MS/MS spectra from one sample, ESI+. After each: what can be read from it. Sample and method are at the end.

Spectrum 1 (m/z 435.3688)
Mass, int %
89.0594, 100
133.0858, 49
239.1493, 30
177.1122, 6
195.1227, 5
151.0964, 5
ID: Tentatively CCCCCCCCCCCCCCOCCOCCOCCOCCOCCO or a related isomer (C24H50O6, [M+H]+). Class: Organooxygen compounds. Observed at 683 s.
Candidates for C24H50O6 [M+H]+, with the chance of each: CCCCCCCCCCCCCCOCCOCCOCCOCCOCCO, p=53%; CCCCCCCCCCCCC(C)OCCOCCOCCOCCOCCO (in silico), p=3%; other, p=44%
Annotated peaks: 151.0964 C6H15O4+; 195.1227 C8H19O5+; 239.1493 C10H23O6+

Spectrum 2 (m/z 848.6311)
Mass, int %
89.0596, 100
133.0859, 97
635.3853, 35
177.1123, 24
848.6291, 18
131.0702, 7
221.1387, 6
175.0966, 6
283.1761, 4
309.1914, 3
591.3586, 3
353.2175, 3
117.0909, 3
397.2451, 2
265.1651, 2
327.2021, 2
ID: Tentative composition C42H90NO15+. Observed at 677 s.
Candidates for C42H86O15 [M+NH4]+, with the chance of each: CCCCCCCCCCCCCCOCCOCCOCCOCCOCCOCCOCCOCCOCCOCCOCCOCCOCCOCCO, p=46%; other, p=54%
Annotated peaks: 89.0596 C4H9O2+; 131.0702 C6H11O3+; 175.0966 C8H15O4+; 221.1387 C10H21O5+; 635.3853 C28H59O15+; 848.6291 C42H90NO15+ precursor

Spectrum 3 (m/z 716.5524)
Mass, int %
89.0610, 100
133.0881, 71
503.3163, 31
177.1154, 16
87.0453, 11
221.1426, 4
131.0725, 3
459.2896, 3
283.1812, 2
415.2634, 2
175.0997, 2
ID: Tentative composition C36H78NO12+. This scan alone may not settle the call. Observed at 678 s.

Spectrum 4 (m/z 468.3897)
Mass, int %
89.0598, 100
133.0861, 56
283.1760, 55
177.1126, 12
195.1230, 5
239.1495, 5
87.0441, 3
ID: Likely formula C24H50O7 ([M+NH4]+, ion C24H54NO7+). Class: Organooxygen compounds. Observed at 679 s.
Candidates for C24H50O7 [M+NH4]+, with the chance of each: Hexaethylene glycol monododecyl ether, CCCCCCCCCCCCOCCOCCOCCOCCOCCOCCO, p=38%; CCCCCCCCCCC(C)OCCOCCOCCOCCOCCOCCO (in silico), p=5%; other, p=57%
Annotated peaks: 195.1230 C8H19O5+; 239.1495 C10H23O6+; 283.1760 C12H27O7+

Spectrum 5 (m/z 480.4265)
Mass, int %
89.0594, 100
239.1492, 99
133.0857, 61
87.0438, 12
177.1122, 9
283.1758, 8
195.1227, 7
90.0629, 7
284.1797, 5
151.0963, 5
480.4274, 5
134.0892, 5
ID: Tentatively 2-[2-[2-[2-(2-hexadecoxyethoxy)ethoxy]ethoxy]ethoxy]ethanol, CCCCCCCCCCCCCCCCOCCOCCOCCOCCOCCO or a related isomer (C26H54O6, [M+NH4]+). Class: Organooxygen compounds. Observed at 683 s.
Candidates for C26H54O6 [M+NH4]+, with the chance of each: 2-[2-[2-[2-(2-hexadecoxyethoxy)ethoxy]ethoxy]ethoxy]ethanol, CCCCCCCCCCCCCCCCOCCOCCOCCOCCOCCO, p=55%; CCCCCCCCCCCCCCC(C)OCCOCCOCCOCCOCCO (in silico), p=4%; other, p=41%
Annotated peaks: 87.0438 C4H7O2+; 151.0963 C6H15O4+; 195.1227 C8H19O5+; 239.1492 C10H23O6+; 480.4274 C26H58NO6+ precursor

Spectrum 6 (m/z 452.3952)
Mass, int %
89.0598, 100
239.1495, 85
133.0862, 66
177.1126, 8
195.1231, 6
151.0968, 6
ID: [M+NH4]+ of C24H50O6; probably CCCCCCCCCCCCCCOCCOCCOCCOCCOCCO or a near isomer. Class: Organooxygen compounds. Observed at 682 s.
Candidates for C24H50O6 [M+NH4]+, with the chance of each: CCCCCCCCCCCCCCOCCOCCOCCOCCOCCO, p=75%; other, p=25%
Annotated peaks: 151.0968 C6H15O4+; 195.1231 C8H19O5+; 239.1495 C10H23O6+

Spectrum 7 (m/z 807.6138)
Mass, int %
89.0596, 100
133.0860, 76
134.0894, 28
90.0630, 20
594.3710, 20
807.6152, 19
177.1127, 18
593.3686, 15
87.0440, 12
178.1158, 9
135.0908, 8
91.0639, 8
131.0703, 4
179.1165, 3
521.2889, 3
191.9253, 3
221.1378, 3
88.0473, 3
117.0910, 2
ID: Small ions: 89.0596 C4H9O2+, 87.0440 C4H7O2+. Observed at 677 s.

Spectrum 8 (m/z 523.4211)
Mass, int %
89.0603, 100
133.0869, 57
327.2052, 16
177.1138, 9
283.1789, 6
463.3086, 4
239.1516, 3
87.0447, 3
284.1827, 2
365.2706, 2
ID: Likely formula C28H58O8 ([M+H]+, ion C28H59O8+). Class: Organooxygen compounds. This scan alone may not settle the call. Observed at 684 s.
Candidates for C28H58O8 [M+H]+, with the chance of each: CCCCCCCCCCCCCCOCCOCCOCCOCCOCCOCCOCCO, p=43%; other, p=57%

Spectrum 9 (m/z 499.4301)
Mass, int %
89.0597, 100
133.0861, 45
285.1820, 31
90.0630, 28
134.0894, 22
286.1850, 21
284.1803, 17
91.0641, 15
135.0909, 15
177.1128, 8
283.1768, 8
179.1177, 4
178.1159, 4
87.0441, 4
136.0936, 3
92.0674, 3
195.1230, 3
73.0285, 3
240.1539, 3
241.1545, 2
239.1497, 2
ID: Tentative composition C25H59N2O7+. This ion alone may not settle the call. Observed at 684 s.

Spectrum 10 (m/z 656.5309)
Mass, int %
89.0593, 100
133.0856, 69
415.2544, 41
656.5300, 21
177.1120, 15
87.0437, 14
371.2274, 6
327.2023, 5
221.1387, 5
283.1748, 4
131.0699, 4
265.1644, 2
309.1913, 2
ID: Likely formula C34H70O10 ([M+NH4]+, ion C34H74NO10+). Observed at 679 s.
Candidates for C34H70O10 [M+NH4]+, with the chance of each: CCCCCCCCCCCCCCCCOCCOCCOCCOCCOCCOCCOCCOCCOCCO, p=36%; other, p=64%
Annotated peaks: 87.0437 C4H7O2+; 283.1748 C12H27O7+; 327.2023 C14H31O8+; 371.2274 C16H35O9+; 415.2544 C18H39O10+; 656.5300 C34H74NO10+ precursor

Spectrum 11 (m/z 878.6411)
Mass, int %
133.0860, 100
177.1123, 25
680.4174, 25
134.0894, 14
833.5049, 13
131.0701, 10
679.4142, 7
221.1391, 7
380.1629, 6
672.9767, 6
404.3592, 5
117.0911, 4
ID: Likely formula C43H88O16 ([M+NH4]+, ion C43H92NO16+). Observed at 685 s.
Candidates for C43H88O16 [M+NH4]+, with the chance of each: CCCCCCCCCCCCCOCCOCCOCCOCCOCCOCCOCCOCCOCCOCCOCCOCCOCCOCCOCCO, p=45%; CC(C)CCCCCCCCCCOCCOCCOCCOCCOCCOCCOCCOCCOCCOCCOCCOCCOCCOCCOCCO, p=3%; other, p=52%
Annotated peaks: 131.0701 C6H11O3+; 221.1391 C10H21O5+; 679.4142 C30H63O16+

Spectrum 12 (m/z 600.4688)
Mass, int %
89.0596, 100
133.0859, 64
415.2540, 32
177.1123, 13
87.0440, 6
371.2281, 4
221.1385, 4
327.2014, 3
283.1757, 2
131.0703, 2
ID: [M+NH4]+ of C30H62O10; probably Polidocanol, CCCCCCCCCCCCOCCOCCOCCOCCOCCOCCOCCOCCOCCO or a near isomer. Class: Organooxygen compounds. Observed at 679 s.
Candidates for C30H62O10 [M+NH4]+, with the chance of each: Polidocanol, CCCCCCCCCCCCOCCOCCOCCOCCOCCOCCOCCOCCOCCO, p=86%; other, p=14%
Annotated peaks: 87.0440 C4H7O2+; 89.0596 C4H9O2+; 415.2540 C18H39O10+

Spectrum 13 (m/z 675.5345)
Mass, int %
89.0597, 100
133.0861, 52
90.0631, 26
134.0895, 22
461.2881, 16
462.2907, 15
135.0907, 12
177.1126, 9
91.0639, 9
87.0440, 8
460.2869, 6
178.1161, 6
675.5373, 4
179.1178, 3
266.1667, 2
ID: Small ions: 89.0597 C4H9O2+, 87.0440 C4H7O2+. Observed at 680 s.

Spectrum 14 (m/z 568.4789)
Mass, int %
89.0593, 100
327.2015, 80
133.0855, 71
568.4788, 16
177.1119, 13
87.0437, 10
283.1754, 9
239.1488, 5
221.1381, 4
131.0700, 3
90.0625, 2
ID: Likely formula C30H62O8 ([M+NH4]+, ion C30H66NO8+). Observed at 681 s.
Candidates for C30H62O8 [M+NH4]+, with the chance of each: CCCCCCCCCCCCCCCCOCCOCCOCCOCCOCCOCCOCCO, p=43%; CCCCCCCCC(CCCCCC)COCCOCCOCCOCCOCCOCCOCCO, p=4%; other, p=53%
Annotated peaks: 87.0437 C4H7O2+; 239.1488 C10H23O6+; 283.1754 C12H27O7+; 327.2015 C14H31O8+; 568.4788 C30H66NO8+ precursor

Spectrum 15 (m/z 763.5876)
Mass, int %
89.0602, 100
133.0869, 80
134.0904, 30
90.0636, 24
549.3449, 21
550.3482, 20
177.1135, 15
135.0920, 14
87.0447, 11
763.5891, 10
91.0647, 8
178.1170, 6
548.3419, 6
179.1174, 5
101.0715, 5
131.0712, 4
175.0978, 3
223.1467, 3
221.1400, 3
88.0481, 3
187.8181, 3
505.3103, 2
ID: Small ions: 101.0715 C4H9N2O+, 89.0602 C4H9O2+, 87.0447 C4H7O2+. Observed at 678 s.

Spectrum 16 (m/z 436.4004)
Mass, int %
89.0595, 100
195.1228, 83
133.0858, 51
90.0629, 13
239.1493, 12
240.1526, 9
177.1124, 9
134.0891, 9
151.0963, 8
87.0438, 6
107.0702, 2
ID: Tentatively 2-[2-[2-(2-hexadecoxyethoxy)ethoxy]ethoxy]ethanol, CCCCCCCCCCCCCCCCOCCOCCOCCOCCO or a related isomer (C24H50O5, [M+NH4]+). Class: Organooxygen compounds. Observed at 683 s.
Candidates for C24H50O5 [M+NH4]+, with the chance of each: 2-[2-[2-(2-hexadecoxyethoxy)ethoxy]ethoxy]ethanol, CCCCCCCCCCCCCCCCOCCOCCOCCOCCO, p=69%; other, p=31%
Annotated peaks: 87.0438 C4H7O2+; 151.0963 C6H15O4+; 195.1228 C8H19O5+

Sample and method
Mass spectrometer: Orbitrap ID-X
Method: Orbitrap ID-X LC-MS/MS
Run type: blank
Title: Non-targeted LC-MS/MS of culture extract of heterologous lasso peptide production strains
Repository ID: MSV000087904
